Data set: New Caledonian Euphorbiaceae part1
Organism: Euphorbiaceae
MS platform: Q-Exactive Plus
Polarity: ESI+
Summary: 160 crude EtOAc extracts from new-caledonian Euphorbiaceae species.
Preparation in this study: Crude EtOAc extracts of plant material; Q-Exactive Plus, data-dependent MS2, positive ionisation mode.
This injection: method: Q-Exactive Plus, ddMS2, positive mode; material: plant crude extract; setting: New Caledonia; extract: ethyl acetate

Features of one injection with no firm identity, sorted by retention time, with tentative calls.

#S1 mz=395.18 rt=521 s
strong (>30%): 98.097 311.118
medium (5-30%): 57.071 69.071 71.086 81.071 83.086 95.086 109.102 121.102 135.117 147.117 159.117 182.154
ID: Low-mass fragments fit 147.117 C11H15+, 135.117 C10H15+, 109.102 C8H13+, 98.097 C6H12N+, 95.086 C7H11+. Formula: undetermined. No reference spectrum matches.

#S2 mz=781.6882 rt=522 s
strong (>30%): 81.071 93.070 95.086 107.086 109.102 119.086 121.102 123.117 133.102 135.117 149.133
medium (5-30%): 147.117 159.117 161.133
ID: Low-mass fragments fit 135.117 C10H15+, 109.102 C8H13+, 107.086 C8H11+, 95.086 C7H11+, 93.070 C7H9+. Formula: undetermined. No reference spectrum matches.

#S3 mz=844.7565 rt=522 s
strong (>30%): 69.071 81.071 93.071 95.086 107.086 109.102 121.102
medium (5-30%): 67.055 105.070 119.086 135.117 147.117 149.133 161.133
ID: Low-mass fragments fit 119.086 C9H11+, 107.086 C8H11+, 105.070 C8H9+, 95.086 C7H11+, 93.071 C7H9+. Formula: undetermined. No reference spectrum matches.

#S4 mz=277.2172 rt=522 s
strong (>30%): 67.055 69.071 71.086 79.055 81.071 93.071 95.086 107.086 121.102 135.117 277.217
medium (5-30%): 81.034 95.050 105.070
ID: Low-mass fragments fit 135.117 C10H15+, 107.086 C8H11+, 105.070 C8H9+, 95.050 C6H7O+, 93.071 C7H9+. Formula: undetermined. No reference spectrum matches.

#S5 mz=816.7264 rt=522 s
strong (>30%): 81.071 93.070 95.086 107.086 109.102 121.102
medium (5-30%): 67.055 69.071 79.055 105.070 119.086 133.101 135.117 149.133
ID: Low-mass fragments fit 109.102 C8H13+, 107.086 C8H11+, 95.086 C7H11+, 93.070 C7H9+, 81.071 C6H9+. Formula: undetermined. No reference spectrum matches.

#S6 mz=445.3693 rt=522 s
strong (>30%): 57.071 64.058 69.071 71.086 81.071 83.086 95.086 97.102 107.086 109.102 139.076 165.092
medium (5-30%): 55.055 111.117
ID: Low-mass fragments fit 109.102 C8H13+, 97.102 C7H13+, 95.086 C7H11+, 83.086 C6H11+, 81.071 C6H9+. Formula: undetermined. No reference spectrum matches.

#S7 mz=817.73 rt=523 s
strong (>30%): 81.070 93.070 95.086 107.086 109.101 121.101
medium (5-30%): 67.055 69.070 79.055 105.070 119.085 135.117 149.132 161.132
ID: Low-mass fragments fit 109.101 C8H13+, 107.086 C8H11+, 95.086 C7H11+, 93.070 C7H9+, 81.070 C6H9+. Formula: undetermined. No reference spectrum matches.

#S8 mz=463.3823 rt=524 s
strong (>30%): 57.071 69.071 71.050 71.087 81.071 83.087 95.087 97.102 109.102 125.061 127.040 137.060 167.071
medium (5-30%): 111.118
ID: Low-mass fragments fit 167.071 C9H11O3+, 137.060 C8H9O2+. Formula: undetermined. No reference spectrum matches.

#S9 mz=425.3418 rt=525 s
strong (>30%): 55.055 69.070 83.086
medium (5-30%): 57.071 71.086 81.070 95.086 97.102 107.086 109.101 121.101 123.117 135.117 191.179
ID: Low-mass fragments fit 109.101 C8H13+, 95.086 C7H11+, 83.086 C6H11+, 81.070 C6H9+, 69.070 C5H9+. Formula: undetermined. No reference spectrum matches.

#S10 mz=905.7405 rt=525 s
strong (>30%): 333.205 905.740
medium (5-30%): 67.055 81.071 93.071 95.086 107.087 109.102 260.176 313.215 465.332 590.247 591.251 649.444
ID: Low-mass fragments fit 95.086 C7H11+. Formula: undetermined. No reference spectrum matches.

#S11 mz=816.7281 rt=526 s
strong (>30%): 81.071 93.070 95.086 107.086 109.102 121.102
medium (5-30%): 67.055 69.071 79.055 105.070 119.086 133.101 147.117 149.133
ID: Low-mass fragments fit 109.102 C8H13+, 107.086 C8H11+, 95.086 C7H11+, 93.070 C7H9+, 81.071 C6H9+. Formula: undetermined. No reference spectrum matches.

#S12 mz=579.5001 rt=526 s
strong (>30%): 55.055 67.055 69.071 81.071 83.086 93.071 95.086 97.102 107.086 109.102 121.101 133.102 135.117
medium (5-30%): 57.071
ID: Low-mass fragments fit 109.102 C8H13+, 95.086 C7H11+, 93.071 C7H9+, 83.086 C6H11+, 81.071 C6H9+. Formula: undetermined. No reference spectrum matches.

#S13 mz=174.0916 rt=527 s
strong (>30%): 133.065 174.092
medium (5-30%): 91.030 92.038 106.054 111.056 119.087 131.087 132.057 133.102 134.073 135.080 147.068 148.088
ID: Formula: undetermined. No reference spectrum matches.

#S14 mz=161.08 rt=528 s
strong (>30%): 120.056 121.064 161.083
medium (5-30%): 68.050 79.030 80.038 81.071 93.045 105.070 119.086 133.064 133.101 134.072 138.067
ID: Low-mass fragments fit 93.045 C5H5N2+. Formula: undetermined. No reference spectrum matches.

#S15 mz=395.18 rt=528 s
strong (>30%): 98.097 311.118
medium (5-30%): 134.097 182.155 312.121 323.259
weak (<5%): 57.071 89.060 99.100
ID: Low-mass fragments fit 134.097 C9H12N+, 98.097 C6H12N+. Formula: undetermined. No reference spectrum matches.

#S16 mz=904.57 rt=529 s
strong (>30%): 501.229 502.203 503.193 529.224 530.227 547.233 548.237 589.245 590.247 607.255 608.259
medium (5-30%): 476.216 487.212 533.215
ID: C55H75N4O7+; most likely C55H74N4O7 as [M+H]+. No structure assigned. Class: Tetrapyrroles and derivatives. The selected precursor is its M+1 isotope peak.

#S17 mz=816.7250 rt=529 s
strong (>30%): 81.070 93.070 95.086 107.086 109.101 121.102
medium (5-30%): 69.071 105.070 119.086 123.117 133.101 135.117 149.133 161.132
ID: Low-mass fragments fit 109.101 C8H13+, 107.086 C8H11+, 95.086 C7H11+, 93.070 C7H9+, 81.070 C6H9+. Formula: undetermined. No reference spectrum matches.

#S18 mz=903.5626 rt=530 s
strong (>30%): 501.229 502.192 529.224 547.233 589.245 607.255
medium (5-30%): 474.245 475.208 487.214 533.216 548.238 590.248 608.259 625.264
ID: Formula: undetermined. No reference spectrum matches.

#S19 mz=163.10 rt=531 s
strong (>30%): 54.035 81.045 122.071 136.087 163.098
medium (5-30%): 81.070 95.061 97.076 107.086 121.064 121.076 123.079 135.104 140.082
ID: Low-mass fragments fit 121.076 C7H9N2+, 107.086 C8H11+, 95.061 C5H7N2+, 81.045 C4H5N2+. Formula: undetermined. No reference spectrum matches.

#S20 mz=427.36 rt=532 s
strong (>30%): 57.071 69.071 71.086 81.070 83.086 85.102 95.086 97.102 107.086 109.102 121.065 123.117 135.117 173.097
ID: Low-mass fragments fit 109.102 C8H13+, 95.086 C7H11+, 83.086 C6H11+, 71.086 C5H11+, 69.071 C5H9+. Formula: undetermined. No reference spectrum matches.

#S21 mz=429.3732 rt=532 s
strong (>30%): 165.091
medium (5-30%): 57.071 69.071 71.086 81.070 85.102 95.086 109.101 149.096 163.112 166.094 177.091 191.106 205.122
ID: Low-mass fragments fit 163.112 C11H15O+, 149.096 C10H13O+, 95.086 C7H11+, 85.102 C6H13+, 71.086 C5H11+. Formula: undetermined. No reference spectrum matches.

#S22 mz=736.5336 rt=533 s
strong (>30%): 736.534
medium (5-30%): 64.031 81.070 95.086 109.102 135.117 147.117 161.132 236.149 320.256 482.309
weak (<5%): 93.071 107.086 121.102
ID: Low-mass fragments fit 147.117 C11H15+, 135.117 C10H15+, 109.102 C8H13+, 95.086 C7H11+, 81.070 C6H9+. Formula: undetermined. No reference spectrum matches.

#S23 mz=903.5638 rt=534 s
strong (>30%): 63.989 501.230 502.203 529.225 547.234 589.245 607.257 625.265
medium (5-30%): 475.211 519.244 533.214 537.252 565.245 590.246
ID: Formula: undetermined. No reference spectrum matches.

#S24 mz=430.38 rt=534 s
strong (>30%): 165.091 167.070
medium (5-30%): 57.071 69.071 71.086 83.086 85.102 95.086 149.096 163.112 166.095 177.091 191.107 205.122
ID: Low-mass fragments fit 163.112 C11H15O+, 85.102 C6H13+, 83.086 C6H11+, 71.086 C5H11+, 69.071 C5H9+. Formula: undetermined. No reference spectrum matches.

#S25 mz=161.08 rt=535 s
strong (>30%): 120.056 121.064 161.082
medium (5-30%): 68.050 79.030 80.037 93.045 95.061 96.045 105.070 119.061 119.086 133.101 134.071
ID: Low-mass fragments fit 96.045 C5H6NO+, 95.061 C5H7N2+, 93.045 C5H5N2+, 79.030 C4H3N2+, 68.050 C4H6N+. Formula: undetermined. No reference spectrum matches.

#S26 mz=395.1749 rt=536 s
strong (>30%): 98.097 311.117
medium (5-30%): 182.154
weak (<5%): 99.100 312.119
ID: Low-mass fragments fit 98.097 C6H12N+. Formula: undetermined. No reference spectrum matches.

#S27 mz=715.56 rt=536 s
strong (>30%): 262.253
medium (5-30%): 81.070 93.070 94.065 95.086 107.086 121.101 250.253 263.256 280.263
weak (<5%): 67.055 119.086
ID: Low-mass fragments fit 107.086 C8H11+, 95.086 C7H11+, 94.065 C6H8N+, 93.070 C7H9+, 81.070 C6H9+. Formula: undetermined. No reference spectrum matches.

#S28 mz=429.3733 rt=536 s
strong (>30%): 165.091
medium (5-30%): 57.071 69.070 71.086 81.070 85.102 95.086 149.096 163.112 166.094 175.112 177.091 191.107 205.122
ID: Low-mass fragments fit 163.112 C11H15O+, 149.096 C10H13O+, 95.086 C7H11+, 85.102 C6H13+, 71.086 C5H11+. Formula: undetermined. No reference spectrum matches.

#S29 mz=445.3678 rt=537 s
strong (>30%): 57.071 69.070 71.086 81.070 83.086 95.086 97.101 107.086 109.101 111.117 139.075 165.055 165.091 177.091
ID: Low-mass fragments fit 95.086 C7H11+, 83.086 C6H11+, 81.070 C6H9+, 71.086 C5H11+, 69.070 C5H9+. Formula: undetermined. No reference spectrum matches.
